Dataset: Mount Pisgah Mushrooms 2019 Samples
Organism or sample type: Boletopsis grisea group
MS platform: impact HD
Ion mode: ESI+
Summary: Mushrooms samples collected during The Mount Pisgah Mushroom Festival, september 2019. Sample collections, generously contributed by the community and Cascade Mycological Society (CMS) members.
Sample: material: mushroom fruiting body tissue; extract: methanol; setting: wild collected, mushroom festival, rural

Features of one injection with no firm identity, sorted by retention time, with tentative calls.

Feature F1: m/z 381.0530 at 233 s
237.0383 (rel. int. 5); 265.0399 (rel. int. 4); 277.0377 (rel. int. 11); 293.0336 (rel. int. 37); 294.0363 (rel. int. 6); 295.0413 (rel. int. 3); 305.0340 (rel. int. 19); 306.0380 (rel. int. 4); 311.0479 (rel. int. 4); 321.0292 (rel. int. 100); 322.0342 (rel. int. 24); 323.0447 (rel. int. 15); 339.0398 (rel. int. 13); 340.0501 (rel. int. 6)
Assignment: Likely metal adduct ion. Confidence 0.53.

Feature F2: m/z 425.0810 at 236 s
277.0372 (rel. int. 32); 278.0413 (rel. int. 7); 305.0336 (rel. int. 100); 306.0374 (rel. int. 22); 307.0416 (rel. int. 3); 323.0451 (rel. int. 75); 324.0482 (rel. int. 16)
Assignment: Candidate ion formulas, none certain: C13H21N4O8S2+ (score 0.16, explains 95%). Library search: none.

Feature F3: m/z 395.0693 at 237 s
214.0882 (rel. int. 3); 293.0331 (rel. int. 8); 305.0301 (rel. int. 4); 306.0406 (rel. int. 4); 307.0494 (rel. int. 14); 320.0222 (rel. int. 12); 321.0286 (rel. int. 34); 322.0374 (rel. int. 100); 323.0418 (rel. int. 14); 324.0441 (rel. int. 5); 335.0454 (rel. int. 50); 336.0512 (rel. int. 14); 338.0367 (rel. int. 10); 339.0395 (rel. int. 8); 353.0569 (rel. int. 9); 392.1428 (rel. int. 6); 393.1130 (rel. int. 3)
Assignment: Probably not a sample metabolite as such: iron adduct ion, FeC16H21NO7+. Confidence 0.61.

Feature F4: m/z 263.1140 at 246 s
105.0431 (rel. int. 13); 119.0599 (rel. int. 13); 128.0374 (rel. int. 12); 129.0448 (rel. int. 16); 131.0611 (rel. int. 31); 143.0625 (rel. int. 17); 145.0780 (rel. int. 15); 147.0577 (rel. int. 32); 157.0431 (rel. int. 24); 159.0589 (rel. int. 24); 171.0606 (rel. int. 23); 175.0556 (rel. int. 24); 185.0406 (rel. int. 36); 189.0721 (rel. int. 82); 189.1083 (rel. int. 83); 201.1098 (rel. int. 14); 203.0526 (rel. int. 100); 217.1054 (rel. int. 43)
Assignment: Small ions: 129.0448 C8H5N2+, 119.0599 C7H7N2+. No confident formula. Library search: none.

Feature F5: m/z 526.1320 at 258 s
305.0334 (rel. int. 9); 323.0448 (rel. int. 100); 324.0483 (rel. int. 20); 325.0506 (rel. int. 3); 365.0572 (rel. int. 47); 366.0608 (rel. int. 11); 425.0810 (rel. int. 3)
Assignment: Candidate ion formulas, none certain: C21H24N3O13+ (score 0.10, explains 100%). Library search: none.

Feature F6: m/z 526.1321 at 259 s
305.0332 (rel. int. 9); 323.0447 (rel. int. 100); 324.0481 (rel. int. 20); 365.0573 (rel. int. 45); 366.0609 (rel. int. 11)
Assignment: Candidate ion formulas, none certain: C22H28N3O8S2+ (score 0.11, explains 100%). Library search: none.

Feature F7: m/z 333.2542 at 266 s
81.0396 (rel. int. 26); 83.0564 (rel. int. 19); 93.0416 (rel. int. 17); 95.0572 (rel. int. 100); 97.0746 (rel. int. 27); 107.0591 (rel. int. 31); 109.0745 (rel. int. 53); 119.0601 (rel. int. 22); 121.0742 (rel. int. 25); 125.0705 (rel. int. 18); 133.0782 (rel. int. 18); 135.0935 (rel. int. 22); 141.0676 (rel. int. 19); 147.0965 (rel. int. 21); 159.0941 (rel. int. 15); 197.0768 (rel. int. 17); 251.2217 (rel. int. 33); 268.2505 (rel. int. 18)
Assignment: Small ions: 119.0601 C7H7N2+. No confident formula. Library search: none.

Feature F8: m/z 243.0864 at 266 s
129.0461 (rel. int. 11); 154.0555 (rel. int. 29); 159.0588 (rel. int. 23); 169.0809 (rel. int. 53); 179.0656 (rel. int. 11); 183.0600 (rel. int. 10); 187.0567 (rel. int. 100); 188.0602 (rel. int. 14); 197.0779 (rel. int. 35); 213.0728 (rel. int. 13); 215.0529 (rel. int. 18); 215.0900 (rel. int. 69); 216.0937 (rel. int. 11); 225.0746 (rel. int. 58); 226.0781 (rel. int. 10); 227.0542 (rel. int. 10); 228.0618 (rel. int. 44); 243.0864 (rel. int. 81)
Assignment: Neutral losses: H2O to 225.0746, CO to 215.0900. No confident formula. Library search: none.

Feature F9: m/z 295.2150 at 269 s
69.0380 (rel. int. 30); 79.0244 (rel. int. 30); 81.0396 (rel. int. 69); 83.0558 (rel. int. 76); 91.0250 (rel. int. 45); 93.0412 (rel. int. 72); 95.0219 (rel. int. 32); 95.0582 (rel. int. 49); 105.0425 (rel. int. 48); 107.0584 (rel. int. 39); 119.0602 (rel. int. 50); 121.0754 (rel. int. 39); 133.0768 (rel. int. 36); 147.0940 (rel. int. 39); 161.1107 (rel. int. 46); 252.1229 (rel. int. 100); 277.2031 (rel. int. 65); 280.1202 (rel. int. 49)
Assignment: Neutral losses: H2O to 277.2031. Small ions: 121.0754 C7H9N2+, 119.0602 C7H7N2+. No confident formula. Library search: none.

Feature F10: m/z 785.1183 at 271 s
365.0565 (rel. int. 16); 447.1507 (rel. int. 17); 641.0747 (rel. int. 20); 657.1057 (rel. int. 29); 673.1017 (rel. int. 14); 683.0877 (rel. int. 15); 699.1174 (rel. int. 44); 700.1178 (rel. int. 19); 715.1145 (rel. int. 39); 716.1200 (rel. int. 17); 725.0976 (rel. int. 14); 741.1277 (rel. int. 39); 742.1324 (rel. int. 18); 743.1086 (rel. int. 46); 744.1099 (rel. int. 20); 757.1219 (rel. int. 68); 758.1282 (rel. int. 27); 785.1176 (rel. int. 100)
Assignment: Neutral losses: CO to 757.1219, C2H2O to 743.1086, CO2 to 741.1277, C3H2O3 to 699.1174. No confident formula. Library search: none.

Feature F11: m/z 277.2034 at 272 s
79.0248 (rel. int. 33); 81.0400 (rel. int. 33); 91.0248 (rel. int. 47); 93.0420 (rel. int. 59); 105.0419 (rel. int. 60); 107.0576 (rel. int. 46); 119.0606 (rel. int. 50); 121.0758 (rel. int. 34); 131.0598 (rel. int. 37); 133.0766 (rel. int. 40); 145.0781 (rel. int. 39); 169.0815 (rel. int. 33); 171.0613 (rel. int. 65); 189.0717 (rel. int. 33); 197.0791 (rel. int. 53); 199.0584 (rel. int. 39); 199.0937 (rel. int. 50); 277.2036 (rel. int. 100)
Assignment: Small ions: 131.0598 C8H7N2+, 121.0758 C7H9N2+, 119.0606 C7H7N2+. No confident formula. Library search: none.

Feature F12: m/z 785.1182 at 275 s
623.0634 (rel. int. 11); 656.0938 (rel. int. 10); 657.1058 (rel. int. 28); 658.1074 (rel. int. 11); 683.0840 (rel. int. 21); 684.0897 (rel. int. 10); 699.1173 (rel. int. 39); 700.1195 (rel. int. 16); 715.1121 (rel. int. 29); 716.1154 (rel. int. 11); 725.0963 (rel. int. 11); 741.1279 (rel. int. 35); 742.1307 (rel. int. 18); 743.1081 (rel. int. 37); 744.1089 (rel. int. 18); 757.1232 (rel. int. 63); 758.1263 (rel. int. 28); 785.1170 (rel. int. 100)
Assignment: Neutral losses: CO to 757.1232, C2H2O to 743.1081, CO2 to 741.1279, C3H2O3 to 699.1173. No confident formula. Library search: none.

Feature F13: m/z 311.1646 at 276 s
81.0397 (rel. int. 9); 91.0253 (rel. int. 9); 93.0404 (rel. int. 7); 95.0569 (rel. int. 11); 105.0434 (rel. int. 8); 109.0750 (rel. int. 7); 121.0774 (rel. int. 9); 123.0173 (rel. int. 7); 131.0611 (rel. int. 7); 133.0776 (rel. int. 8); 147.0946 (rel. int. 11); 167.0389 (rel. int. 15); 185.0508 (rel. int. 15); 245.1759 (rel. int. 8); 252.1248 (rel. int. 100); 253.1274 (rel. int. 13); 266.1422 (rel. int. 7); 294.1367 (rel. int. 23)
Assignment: Neutral losses: NH3 to 294.1367. Candidate ion formulas, none certain: C14H24N4O2P+ (score 0.50, explains 48%). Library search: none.

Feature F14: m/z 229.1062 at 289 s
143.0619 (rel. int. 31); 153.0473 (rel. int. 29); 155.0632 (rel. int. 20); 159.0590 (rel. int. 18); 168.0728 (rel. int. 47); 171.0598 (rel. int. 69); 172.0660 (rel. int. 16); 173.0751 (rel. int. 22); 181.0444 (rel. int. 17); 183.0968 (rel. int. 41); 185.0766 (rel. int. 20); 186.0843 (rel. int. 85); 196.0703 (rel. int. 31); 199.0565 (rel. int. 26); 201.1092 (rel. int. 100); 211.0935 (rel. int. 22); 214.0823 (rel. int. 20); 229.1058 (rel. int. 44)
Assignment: No confident formula. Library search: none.

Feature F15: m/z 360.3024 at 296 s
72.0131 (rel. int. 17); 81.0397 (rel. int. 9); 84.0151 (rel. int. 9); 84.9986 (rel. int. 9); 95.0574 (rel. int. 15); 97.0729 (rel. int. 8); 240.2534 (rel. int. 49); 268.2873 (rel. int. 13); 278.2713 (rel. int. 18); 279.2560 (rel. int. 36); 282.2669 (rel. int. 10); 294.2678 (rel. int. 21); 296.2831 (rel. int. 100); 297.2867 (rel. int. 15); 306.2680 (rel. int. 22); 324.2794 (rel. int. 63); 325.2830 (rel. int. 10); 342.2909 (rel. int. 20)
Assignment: Neutral losses: H2O to 342.2909, 2 H2O to 324.2794. No confident formula. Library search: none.
